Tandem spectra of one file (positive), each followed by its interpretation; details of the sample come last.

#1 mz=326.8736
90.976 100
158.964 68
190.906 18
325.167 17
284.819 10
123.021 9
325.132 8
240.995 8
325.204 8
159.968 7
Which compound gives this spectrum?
Likely inorganic or metal-containing ion. This scan alone may not settle the call. Confidence 0.75. RT 7.3 min.

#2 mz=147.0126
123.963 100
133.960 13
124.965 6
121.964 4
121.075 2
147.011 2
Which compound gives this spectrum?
Likely inorganic or metal-containing ion. Confidence 0.80. RT 8.7 min.

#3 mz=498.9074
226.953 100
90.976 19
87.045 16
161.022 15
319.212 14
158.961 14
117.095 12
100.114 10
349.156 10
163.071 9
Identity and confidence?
By mass alone: 87.045 C4H7O2+. RT 8.3 min.

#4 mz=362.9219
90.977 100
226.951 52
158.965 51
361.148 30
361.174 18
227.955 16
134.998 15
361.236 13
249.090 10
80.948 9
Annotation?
Likely inorganic or metal-containing ion. This scan alone may not settle the call. Confidence 0.75. RT 7.6 min.

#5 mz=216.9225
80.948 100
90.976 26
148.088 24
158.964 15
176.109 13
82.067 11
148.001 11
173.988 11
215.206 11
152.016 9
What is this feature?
Probably not a sample metabolite as such: salt cluster ion, C2H2O4ClNa4+. Confidence 0.97. RT 7.4 min.

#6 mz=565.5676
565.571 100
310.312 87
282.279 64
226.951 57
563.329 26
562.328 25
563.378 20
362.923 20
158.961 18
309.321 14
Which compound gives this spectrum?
Ion formula probably C36H73N2O2+. RT 9.9 min.

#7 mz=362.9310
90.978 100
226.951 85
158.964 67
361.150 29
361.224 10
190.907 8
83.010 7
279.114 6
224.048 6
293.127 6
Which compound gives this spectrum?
Likely inorganic or metal-containing ion. Confidence 0.80. RT 7.9 min.

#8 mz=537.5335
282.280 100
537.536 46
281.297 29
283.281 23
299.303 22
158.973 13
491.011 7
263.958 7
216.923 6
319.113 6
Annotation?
Tentatively N-[2-(hexadecanoylamino)ethyl]hexadecanamide, CCCCCCCCCCCCCCCC(=O)NCCNC(=O)CCCCCCCCCCCCCCC or a related isomer (C34H68N2O2, [M+H]+). This scan alone may not settle the call. Confidence 0.67. RT 8.7 min.
Chance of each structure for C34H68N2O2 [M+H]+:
- 67% N-[2-(hexadecanoylamino)ethyl]hexadecanamide, CCCCCCCCCCCCCCCC(=O)NCCNC(=O)CCCCCCCCCCCCCCC
- 33% something else
Fragment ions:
- 281.297 C18H37N2+
- 282.280 C18H36NO+
- 537.536 C34H69N2O2+ precursor

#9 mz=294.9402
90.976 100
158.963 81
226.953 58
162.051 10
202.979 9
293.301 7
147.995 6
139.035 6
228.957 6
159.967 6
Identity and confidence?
Probably not a sample metabolite as such: salt cluster ion, C4O4F6Na3+. Confidence 0.97. RT 8.0 min.

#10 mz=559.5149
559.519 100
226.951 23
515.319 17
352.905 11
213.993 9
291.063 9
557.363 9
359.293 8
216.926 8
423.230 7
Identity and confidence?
Ion formula probably C34H68N2NaO2+. Another ion of the same compound would help confirm this. RT 8.6 min.

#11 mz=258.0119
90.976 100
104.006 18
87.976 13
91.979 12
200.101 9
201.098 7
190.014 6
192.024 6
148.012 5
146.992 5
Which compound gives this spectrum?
Likely inorganic or metal-containing ion. Confidence 0.80. RT 8.0 min.

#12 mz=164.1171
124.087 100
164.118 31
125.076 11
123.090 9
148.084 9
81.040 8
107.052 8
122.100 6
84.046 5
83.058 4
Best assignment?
Ranked ion formulas (unconfirmed): C9H14N3+ (30% of fragment height). RT 7.4 min.

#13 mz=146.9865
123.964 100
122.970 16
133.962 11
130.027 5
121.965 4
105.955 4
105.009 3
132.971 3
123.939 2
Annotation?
Likely inorganic or metal-containing ion. Confidence 0.80. RT 8.1 min.

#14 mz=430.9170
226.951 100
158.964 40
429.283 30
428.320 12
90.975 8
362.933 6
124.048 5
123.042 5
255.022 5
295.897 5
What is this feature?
Likely inorganic or metal-containing ion. Confidence 0.80. RT 8.0 min.

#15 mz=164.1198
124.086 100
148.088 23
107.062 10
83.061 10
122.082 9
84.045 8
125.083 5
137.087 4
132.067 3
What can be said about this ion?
By mass alone: 83.061 C4H7N2+. RT 7.8 min.

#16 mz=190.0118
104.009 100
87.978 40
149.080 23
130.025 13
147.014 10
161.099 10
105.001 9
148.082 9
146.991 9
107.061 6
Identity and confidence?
Ranked ion formulas (unconfirmed): C10H5FNS+ (50% of fragment height). RT 9.4 min.

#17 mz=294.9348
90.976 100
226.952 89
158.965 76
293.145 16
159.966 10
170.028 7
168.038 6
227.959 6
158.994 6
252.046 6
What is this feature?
Likely inorganic or metal-containing ion. Confidence 0.80. RT 8.3 min.

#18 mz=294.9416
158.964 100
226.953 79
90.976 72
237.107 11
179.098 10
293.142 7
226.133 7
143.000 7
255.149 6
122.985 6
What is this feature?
Probably not a sample metabolite as such: salt cluster ion, C4O4F6Na3+. Confidence 0.97. RT 8.4 min.

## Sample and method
MS platform: impact
Run type: blank
Method: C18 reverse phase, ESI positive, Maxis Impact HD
Project: Malawi Legume Study
Repository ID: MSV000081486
